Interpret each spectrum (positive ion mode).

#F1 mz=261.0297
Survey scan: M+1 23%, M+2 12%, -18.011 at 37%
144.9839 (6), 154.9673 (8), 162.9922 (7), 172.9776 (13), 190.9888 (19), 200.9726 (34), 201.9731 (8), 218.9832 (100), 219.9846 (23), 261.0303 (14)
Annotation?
Likely inorganic or metal-containing ion. Elutes at 5.7 min. CE 40.

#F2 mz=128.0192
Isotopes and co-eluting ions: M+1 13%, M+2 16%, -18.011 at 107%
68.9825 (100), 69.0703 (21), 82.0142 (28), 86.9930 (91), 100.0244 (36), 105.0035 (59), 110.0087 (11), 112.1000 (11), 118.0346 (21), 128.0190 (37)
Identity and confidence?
Reads as magnesium adduct ion (MgC3H6NO3+). Elutes at 5.7 min. CE 40.

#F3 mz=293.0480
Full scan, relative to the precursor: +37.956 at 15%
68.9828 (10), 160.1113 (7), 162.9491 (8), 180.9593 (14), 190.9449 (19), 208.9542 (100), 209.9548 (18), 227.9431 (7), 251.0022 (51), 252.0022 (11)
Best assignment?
Likely inorganic or metal-containing ion. Elutes at 5.7 min. CE 40.

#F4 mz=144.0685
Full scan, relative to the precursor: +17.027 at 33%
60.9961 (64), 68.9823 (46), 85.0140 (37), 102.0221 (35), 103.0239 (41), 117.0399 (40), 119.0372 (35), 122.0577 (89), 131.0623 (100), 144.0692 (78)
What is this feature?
Precursor loses C3H6 to 102.0221. Elutes at 5.7 min. CE 40.

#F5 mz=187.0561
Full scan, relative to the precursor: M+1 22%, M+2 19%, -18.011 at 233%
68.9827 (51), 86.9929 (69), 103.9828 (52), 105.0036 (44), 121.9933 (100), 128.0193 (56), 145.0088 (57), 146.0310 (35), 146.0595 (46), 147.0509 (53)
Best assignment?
Precursor loses C3H6 to 145.0088. Elutes at 5.7 min. CE 40.

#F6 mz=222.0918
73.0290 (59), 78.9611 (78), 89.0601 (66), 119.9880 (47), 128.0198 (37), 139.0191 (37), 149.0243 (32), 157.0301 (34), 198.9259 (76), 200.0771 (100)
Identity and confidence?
By mass alone: 89.0601 C4H9O2+, 73.0290 C3H5O2+. Possible markers: 89.0601 (polyethylene glycol unit). Elutes at 5.8 min. CE 40.

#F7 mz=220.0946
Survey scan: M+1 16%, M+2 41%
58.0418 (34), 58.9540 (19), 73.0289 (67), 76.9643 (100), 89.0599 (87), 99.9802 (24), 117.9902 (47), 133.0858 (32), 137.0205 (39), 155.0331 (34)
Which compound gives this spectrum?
Precursor loses C6H10O5 to 58.0418. By mass alone: 89.0599 C4H9O2+, 73.0289 C3H5O2+. Possible markers: 89.0599 (polyethylene glycol unit). Elutes at 5.8 min. CE 40.

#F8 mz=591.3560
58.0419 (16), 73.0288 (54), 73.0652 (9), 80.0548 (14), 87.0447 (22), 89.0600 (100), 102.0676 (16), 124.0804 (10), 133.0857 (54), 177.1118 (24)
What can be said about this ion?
[M+H]+ of C26H54O14; best candidate, uncertain: HO-PEG13-OH, OCCOCCOCCOCCOCCOCCOCCOCCOCCOCCOCCOCCOCCO. The spectrum may be mixed. Elutes at 5.8 min. CE 40.
Peak assignments: 73.0288: C3H5O2+; 73.0652: C4H9O+; 87.0447: C4H7O2+; 89.0600: C4H9O2+; 133.0857: C6H13O3+; 177.1118: C8H17O4+
Ranked candidates for C26H54O14 [M+H]+: 59% HO-PEG13-OH, OCCOCCOCCOCCOCCOCCOCCOCCOCCOCCOCCOCCOCCO; 41% not listed

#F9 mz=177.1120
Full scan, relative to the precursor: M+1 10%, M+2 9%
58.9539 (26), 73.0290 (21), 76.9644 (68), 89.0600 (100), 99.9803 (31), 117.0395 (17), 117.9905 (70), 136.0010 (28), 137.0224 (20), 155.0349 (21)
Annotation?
Tentative composition C8H17O4+. Much of the strong signal is not assigned to this ion. Elutes at 5.8 min. CE 40.

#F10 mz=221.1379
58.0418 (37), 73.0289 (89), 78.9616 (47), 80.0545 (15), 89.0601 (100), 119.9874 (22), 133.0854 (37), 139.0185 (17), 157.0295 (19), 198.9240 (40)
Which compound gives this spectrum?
C10H21O5+; most likely C10H20O5 as [M+H]+. No structure assigned. Elutes at 5.8 min. CE 40.
Peak assignments: 73.0289: C3H5O2+; 89.0601: C4H9O2+; 133.0854: C6H13O3+
Ranked candidates for C10H20O5 [M+H]+: 46% 15-Crown-5, C1COCCOCCOCCOCCO1; 54% not listed

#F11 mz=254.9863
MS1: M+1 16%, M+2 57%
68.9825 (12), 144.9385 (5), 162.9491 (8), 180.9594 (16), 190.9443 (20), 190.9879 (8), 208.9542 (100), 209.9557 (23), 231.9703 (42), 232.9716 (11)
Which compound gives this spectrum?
Likely inorganic or metal-containing ion. Elutes at 5.8 min. CE 40.

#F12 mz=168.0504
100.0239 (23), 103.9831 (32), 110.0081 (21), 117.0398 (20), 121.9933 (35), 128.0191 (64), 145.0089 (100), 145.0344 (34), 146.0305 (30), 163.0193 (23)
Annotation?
Reads as magnesium adduct ion (MgC6H10NO3+). The spectrum may be mixed. Elutes at 5.8 min. CE 40.

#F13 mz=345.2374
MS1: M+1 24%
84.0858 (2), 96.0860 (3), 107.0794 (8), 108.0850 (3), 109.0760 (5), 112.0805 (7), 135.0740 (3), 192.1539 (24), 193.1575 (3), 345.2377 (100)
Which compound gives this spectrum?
By mass alone: 109.0760 C6H9N2+. Elutes at 5.8 min. CE 40.

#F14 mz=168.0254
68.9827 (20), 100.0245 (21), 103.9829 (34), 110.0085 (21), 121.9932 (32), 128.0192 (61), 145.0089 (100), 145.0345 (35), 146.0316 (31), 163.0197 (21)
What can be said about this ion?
Reads as magnesium adduct ion (MgC4H6N3O3+). The spectrum may be mixed. Elutes at 5.8 min. CE 40.

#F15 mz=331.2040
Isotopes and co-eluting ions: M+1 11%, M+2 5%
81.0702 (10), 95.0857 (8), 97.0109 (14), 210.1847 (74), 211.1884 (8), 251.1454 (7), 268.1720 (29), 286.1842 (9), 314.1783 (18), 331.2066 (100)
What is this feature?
C16H31N2O3S+; most likely C16H30N2O3S as [M+H]+. No structure assigned. Elutes at 5.8 min. CE 40.
Peak assignments: 81.0702: C6H9+; 95.0857: C7H11+; 97.0109: C5H5S+; 210.1847: C13H24NO+; 286.1842: C15H28NO2S+; 314.1783: C16H28NO3S+; 331.2066: C16H31N2O3S+ precursor

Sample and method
Organism or sample type: Homo sapiens
Instrument: Thermo Orbitrap Exploris 120
Sample metadata: method: positive ion mode, C18; material: whole blood; chromatography: Reversed phase; ACQUITY UPLC BEH C18 (100 x 2.1mm,1.7um)
Data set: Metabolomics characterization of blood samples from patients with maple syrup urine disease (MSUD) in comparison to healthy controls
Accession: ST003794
